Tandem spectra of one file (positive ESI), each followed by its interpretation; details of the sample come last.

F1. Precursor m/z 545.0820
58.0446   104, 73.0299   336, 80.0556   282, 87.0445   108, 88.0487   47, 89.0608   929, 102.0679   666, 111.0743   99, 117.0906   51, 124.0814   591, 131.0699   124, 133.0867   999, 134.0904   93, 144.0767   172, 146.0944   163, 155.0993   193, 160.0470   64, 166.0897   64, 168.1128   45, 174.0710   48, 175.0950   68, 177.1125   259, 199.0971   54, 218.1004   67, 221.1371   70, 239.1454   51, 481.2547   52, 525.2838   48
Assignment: Low-mass fragments fit 144.0767 C5H10N3O2+, 133.0867 C6H13O3+, 89.0608 C4H9O2+, 87.0445 C4H7O2+. No formula scored well. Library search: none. RT = 270 s

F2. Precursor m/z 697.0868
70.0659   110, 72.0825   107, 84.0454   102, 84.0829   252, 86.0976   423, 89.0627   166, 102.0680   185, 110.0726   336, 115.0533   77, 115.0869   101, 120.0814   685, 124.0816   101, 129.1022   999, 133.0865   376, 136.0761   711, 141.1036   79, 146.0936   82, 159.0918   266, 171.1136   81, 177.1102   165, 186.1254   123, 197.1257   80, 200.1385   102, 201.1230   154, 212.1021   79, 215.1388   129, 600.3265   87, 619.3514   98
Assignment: Low-mass fragments fit 159.0918 C10H11N2+, 141.1036 C7H13N2O+, 115.0869 C5H11N2O+, 86.0976 C5H12N+, 84.0454 C4H6NO+, 70.0659 C4H8N+. No formula scored well. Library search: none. RT = 269 s

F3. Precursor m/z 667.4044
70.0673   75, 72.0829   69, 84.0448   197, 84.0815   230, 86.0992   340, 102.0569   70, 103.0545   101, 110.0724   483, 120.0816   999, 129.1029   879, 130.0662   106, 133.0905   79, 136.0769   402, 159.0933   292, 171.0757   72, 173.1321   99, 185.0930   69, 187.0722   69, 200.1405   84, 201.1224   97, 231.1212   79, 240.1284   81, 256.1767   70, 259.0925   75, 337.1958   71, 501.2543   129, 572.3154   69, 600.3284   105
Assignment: Low-mass fragments fit 130.0662 C9H8N+, 103.0545 C8H7+, 84.0815 C5H10N+, 84.0448 C4H6NO+. No formula scored well. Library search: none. RT = 267 s

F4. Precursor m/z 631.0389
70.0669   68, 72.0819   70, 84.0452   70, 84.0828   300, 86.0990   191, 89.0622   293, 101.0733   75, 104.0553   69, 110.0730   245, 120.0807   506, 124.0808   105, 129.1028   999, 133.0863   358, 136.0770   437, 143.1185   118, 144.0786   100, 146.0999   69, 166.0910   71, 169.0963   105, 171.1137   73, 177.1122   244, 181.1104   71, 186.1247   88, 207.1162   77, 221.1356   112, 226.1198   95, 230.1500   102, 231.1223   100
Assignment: Low-mass fragments fit 84.0452 C4H6NO+, 72.0819 C4H10N+. No formula scored well. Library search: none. RT = 263 s

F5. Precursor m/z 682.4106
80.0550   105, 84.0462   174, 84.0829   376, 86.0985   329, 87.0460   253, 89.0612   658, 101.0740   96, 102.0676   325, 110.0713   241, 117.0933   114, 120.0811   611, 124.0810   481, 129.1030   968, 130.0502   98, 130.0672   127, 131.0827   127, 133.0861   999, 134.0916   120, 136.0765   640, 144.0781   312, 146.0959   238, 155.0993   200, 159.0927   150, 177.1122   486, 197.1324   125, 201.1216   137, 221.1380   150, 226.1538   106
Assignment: Low-mass fragments fit 159.0927 C10H11N2+, 130.0502 C5H8NO3+, 110.0713 C5H8N3+. No formula scored well. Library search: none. RT = 267 s

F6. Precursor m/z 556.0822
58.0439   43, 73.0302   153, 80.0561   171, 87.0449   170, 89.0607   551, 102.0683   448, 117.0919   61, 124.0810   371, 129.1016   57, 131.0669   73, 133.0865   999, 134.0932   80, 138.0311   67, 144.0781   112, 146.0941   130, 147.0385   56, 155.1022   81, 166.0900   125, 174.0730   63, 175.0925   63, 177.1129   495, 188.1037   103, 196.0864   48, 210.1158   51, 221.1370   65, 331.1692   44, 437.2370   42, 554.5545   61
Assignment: Low-mass fragments fit 117.0919 C6H13O2+, 89.0607 C4H9O2+, 87.0449 C4H7O2+. No formula scored well. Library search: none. RT = 270 s

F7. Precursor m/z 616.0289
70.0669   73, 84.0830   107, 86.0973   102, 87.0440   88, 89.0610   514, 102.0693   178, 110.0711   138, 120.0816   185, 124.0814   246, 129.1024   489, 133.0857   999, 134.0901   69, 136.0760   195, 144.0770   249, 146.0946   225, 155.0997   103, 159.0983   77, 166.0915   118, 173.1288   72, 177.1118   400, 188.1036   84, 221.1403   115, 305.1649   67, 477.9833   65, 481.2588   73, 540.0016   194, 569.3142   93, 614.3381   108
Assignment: Low-mass fragments fit 144.0770 C5H10N3O2+, 110.0711 C5H8N3+, 89.0610 C4H9O2+, 87.0440 C4H7O2+, 86.0973 C5H12N+. No formula scored well. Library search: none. RT = 262 s

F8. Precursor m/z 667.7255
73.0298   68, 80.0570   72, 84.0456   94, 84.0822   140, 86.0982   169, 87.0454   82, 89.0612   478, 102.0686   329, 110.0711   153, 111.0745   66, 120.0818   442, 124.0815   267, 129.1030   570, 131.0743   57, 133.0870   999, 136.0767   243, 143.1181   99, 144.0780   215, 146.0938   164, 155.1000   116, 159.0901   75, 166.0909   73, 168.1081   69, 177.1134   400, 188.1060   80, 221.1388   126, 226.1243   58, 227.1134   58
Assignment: Low-mass fragments fit 133.0870 C6H13O3+, 110.0711 C5H8N3+, 84.0456 C4H6NO+. No formula scored well. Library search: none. RT = 265 s

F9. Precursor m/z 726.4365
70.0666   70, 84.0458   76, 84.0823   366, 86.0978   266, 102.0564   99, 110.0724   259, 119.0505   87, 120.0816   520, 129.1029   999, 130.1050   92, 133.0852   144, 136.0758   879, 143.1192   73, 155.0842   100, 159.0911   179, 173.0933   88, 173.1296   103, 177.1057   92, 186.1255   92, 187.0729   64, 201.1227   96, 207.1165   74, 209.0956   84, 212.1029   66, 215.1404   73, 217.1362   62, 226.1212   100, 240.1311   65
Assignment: Low-mass fragments fit 143.1192 C7H15N2O+. No formula scored well. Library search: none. RT = 270 s

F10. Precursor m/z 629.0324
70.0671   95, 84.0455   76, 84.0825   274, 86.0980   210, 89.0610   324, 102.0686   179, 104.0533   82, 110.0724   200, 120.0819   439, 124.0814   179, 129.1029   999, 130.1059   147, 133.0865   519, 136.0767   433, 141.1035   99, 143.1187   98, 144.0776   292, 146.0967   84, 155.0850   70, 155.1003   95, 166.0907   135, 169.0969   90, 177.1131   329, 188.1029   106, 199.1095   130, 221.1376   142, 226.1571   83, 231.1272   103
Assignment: Low-mass fragments fit 146.0967 C10H12N+, 143.1187 C7H15N2O+, 141.1035 C7H13N2O+, 89.0610 C4H9O2+, 84.0455 C4H6NO+. No formula scored well. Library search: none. RT = 262 s

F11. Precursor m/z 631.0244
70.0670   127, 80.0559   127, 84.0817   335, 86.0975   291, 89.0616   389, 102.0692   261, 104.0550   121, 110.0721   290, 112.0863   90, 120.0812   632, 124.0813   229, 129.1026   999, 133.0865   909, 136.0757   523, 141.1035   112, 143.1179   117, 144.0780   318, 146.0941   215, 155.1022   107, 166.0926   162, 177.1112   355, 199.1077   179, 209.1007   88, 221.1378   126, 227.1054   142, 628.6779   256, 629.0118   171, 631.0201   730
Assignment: Low-mass fragments fit 141.1035 C7H13N2O+, 86.0975 C5H12N+, 84.0817 C5H10N+. No formula scored well. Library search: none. RT = 263 s

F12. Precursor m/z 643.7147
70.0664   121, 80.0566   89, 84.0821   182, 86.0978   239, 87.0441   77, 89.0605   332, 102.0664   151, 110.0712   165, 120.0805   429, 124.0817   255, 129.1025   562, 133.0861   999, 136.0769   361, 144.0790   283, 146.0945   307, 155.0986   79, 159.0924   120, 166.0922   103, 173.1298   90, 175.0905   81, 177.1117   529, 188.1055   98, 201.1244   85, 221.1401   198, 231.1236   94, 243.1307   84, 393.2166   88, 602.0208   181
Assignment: Low-mass fragments fit 159.0924 C10H11N2+, 110.0712 C5H8N3+, 102.0664 C3H8N3O+, 89.0605 C4H9O2+, 87.0441 C4H7O2+. No formula scored well. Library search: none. RT = 264 s

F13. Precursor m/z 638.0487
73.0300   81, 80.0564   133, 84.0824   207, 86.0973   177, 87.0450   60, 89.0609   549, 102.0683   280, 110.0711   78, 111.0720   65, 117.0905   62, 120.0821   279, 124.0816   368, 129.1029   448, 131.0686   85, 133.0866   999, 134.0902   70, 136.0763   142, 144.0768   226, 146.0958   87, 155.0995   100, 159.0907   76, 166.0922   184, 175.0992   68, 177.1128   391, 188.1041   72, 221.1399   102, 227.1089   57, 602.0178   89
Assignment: Low-mass fragments fit 144.0768 C5H10N3O2+, 133.0866 C6H13O3+, 110.0711 C5H8N3+, 89.0609 C4H9O2+, 87.0450 C4H7O2+, 86.0973 C5H12N+. No formula scored well. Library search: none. RT = 263 s

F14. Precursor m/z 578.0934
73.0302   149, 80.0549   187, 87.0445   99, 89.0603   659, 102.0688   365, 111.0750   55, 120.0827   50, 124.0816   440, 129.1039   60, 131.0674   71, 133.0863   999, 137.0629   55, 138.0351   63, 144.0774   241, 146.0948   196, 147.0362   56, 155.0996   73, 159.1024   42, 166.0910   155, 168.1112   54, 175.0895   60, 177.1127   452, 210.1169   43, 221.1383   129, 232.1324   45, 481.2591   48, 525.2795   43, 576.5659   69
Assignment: Low-mass fragments fit 144.0774 C5H10N3O2+, 89.0603 C4H9O2+, 87.0445 C4H7O2+. No formula scored well. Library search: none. RT = 272 s

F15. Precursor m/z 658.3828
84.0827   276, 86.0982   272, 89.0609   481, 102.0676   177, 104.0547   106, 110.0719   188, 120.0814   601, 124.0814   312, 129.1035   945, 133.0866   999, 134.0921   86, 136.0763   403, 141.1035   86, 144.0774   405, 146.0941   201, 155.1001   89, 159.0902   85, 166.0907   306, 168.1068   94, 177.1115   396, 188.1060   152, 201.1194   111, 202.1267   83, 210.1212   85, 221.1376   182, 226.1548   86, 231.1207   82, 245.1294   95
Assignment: Low-mass fragments fit 144.0774 C5H10N3O2+, 141.1035 C7H13N2O+, 89.0609 C4H9O2+. No formula scored well. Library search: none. RT = 264 s

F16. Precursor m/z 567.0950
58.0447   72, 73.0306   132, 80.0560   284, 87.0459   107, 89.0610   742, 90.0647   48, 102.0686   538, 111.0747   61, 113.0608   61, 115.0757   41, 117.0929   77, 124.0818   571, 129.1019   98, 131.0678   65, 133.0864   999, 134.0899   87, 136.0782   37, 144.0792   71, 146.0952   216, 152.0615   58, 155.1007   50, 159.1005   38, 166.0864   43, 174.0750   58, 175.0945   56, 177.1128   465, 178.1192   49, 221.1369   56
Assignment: Low-mass fragments fit 113.0608 C6H9O2+, 89.0610 C4H9O2+. No formula scored well. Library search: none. RT = 271 s

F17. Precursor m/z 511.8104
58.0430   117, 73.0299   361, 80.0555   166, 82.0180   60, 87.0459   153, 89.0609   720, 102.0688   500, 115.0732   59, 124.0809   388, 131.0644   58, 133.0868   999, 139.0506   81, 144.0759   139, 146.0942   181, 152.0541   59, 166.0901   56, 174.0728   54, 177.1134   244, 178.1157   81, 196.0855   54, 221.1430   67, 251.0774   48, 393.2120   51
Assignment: Low-mass fragments fit 139.0506 C6H7N2O2+, 133.0868 C6H13O3+, 89.0609 C4H9O2+. No formula scored well. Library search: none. RT = 266 s

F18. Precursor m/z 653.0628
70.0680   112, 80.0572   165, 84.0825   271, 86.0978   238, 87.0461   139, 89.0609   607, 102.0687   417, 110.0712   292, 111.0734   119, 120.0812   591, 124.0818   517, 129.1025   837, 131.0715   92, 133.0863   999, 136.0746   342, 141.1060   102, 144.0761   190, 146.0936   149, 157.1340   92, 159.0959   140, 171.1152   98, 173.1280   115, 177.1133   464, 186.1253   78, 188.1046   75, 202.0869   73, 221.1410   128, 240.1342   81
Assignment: Low-mass fragments fit 131.0715 C6H11O3+, 110.0712 C5H8N3+, 89.0609 C4H9O2+, 86.0978 C5H12N+. No formula scored well. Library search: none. RT = 265 s

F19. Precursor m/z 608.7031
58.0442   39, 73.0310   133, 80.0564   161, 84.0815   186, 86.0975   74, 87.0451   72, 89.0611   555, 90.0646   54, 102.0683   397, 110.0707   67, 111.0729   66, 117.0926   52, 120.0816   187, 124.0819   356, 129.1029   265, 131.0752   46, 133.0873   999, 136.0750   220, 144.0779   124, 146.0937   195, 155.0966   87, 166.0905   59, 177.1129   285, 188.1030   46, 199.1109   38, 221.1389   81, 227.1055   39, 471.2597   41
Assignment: Low-mass fragments fit 133.0873 C6H13O3+, 87.0451 C4H7O2+, 86.0975 C5H12N+, 84.0815 C5H10N+. No formula scored well. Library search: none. RT = 261 s

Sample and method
Species: Homo sapiens
Acquired on: impact
Sample metadata: clinical group: inflammatory bowel disease; material: intestinal biopsy
